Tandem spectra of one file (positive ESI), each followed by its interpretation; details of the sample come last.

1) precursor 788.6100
184.048:100 185.050:27 186.041:8[C7H8NO5+] 771.282:2 729.589:1 523.313:1 730.766:1 770.237:1
Annotation?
Ion formula probably C44H87NO8P+. A better scan would help confirm this. Estimated probability 0.68. Retention time: 20.6 min.

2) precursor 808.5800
625.518:100 146.982:58[C2H5NaO4P+] 749.510:54[C41H75NaO8P+] 603.536:32 808.584:30[precursor] 184.074:7 465.238:3 524.312:1
Best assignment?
Ion formula probably C44H84NNaO8P+. Estimated probability 0.64. Retention time: 20.9 min.

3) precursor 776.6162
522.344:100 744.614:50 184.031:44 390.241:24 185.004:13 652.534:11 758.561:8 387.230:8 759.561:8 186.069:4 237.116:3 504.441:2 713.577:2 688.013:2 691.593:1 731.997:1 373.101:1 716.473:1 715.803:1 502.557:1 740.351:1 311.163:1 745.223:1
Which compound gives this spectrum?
Ion formula C43H87NO8P+; adduct and structure open. A better scan would help confirm this. Much of the strong signal is not assigned to this ion. Retention time: 20.9 min.

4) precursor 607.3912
495.267:100[C30H40O4P+] 551.330:25[C34H48O4P+] 439.204:25[C26H32O4P+] 383.142:3 607.393:2[precursor]
Annotation?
C38H56O4P+; most likely C38H55O4P as [M+H]+. No structure assigned. Estimated probability 0.88. Retention time: 21.0 min.
Structure candidates for C38H55O4P [M+H]+, most likely first: CC(C)(C)c1ccc(OP(=O)(Oc2ccc(C(C)(C)C)cc2C(C)(C)C)Oc2ccc(C(C)(C)C)cc2C(C)(C)C)cc1 (in silico), p=0.16; (2-tert-butylphenyl) bis(2,4-ditert-butylphenyl) phosphate, CC(C)(C)c1ccc(OP(=O)(Oc2ccccc2C(C)(C)C)Oc2ccc(C(C)(C)C)cc2C(C)(C)C)c(C(C)(C)C)c1, p=0.04; not listed, p=0.80

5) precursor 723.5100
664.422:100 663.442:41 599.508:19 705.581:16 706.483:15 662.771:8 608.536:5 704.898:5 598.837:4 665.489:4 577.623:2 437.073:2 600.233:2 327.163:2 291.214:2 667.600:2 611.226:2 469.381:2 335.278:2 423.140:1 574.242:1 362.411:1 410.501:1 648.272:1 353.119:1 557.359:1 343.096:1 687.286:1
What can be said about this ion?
Formula candidates: C47H67N2O4+ (57% of fragment height); C39H71N4O6S+ (64% of fragment height). Neutral losses: NH3 to 706.483. Retention time: 21.0 min.

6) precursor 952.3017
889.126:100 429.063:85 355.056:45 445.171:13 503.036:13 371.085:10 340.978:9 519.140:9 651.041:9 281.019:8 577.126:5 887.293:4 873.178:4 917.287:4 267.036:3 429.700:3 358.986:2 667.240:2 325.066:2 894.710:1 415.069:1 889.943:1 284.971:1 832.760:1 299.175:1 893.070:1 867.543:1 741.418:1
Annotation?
Likely siloxane background ion. A better scan would help confirm this. Estimated probability 0.93. Retention time: 21.0 min.

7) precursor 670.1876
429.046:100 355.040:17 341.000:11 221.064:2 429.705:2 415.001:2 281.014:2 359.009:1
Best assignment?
Likely siloxane background ion. A better scan would help confirm this. Estimated probability 0.93. Retention time: 21.1 min.

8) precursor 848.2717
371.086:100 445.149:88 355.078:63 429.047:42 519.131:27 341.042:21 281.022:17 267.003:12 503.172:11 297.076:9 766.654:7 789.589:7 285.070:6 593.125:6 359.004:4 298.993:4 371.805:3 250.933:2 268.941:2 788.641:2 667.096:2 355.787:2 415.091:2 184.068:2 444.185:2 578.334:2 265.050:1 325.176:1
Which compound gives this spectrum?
Likely siloxane background ion. A better scan would help confirm this. Estimated probability 0.93. Retention time: 21.2 min.

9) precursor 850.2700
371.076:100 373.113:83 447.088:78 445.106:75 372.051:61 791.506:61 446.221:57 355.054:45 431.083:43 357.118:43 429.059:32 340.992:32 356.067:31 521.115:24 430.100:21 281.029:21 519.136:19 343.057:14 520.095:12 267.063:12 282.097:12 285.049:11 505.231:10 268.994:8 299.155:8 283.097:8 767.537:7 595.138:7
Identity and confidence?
Likely siloxane background ion. A better scan would help confirm this. Estimated probability 0.93. Retention time: 21.2 min.

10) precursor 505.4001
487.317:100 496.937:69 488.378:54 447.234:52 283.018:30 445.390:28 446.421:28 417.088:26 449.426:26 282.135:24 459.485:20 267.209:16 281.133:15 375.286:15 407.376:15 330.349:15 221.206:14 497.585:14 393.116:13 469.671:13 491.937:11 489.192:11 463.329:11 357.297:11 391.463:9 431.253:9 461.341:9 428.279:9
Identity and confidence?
Ion formula probably C30H53N2O4+. A better scan would help confirm this. Retention time: 21.3 min.

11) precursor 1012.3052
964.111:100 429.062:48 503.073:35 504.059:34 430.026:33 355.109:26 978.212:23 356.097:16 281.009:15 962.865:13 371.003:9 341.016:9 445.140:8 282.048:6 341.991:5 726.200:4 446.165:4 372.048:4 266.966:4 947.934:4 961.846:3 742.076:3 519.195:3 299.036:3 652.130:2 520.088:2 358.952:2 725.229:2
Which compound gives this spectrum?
Likely siloxane background ion. A better scan would help confirm this. Estimated probability 0.93. Retention time: 21.4 min.

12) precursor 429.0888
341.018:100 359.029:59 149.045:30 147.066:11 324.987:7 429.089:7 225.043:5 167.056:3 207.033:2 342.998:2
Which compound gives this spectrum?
Likely siloxane background ion. Estimated probability 0.95. Retention time: 21.6 min.

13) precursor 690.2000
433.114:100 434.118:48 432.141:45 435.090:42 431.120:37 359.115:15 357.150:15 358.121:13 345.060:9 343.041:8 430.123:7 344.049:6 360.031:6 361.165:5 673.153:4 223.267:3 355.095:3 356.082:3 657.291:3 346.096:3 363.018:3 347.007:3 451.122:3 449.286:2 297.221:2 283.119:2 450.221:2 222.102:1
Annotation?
Formula candidates: C32H36NO16+ (92% of fragment height). Retention time: 21.6 min.

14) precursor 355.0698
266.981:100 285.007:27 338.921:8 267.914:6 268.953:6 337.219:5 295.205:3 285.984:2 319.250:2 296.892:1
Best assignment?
Likely siloxane background ion. A better scan would help confirm this. Estimated probability 0.93. Retention time: 21.7 min.

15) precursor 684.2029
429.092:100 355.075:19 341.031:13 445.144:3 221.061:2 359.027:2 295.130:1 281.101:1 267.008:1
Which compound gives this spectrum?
Likely siloxane background ion. A better scan would help confirm this. Estimated probability 0.92. Retention time: 21.7 min.

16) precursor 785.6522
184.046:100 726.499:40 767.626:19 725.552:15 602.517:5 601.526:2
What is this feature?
Ion formula probably C45H90N2O6P+. A better scan would help confirm this. Retention time: 21.8 min.

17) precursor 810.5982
146.982:100[C2H5NaO4P+] 627.533:68 605.552:50 751.526:18[C41H77NaO8P+] 628.538:10 184.074:9 606.555:7 810.600:7[precursor] 467.254:5[C23H41NaO6P+] 752.531:3 265.253:3 469.270:2 95.086:2 109.101:1 267.269:1 97.101:1 504.346:1
What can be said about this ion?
Ion formula C44H86NNaO8P+; adduct and structure open. A better scan would help confirm this. Estimated probability 0.92. Retention time: 21.8 min.

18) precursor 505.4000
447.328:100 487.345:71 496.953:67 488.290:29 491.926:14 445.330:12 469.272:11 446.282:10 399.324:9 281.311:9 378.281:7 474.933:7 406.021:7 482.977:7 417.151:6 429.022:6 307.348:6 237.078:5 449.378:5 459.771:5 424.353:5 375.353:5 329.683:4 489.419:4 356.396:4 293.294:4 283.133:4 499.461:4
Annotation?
Ion formula probably C30H53N2O4+. A better scan would help confirm this. Much of the strong signal is not assigned to this ion. Retention time: 21.9 min.

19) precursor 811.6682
184.040:100[C11H6NO2+] 753.574:33 794.702:25 752.588:23 185.020:13 629.604:4 628.611:4 751.677:2 793.768:1
Annotation?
C47H92N2O6P+; most likely C47H91N2O6P as [M+H]+. No structure assigned. A better scan would help confirm this. Estimated probability 0.76. Retention time: 22.0 min.

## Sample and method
Source: Homo sapiens
Acquired on: LTQ Velos ETD
Sample metadata: method: lipidomics LC-MS/MS positive mode; material: cerebrospinal fluid; clinical group: reference population (no known metabolic disease)
Project: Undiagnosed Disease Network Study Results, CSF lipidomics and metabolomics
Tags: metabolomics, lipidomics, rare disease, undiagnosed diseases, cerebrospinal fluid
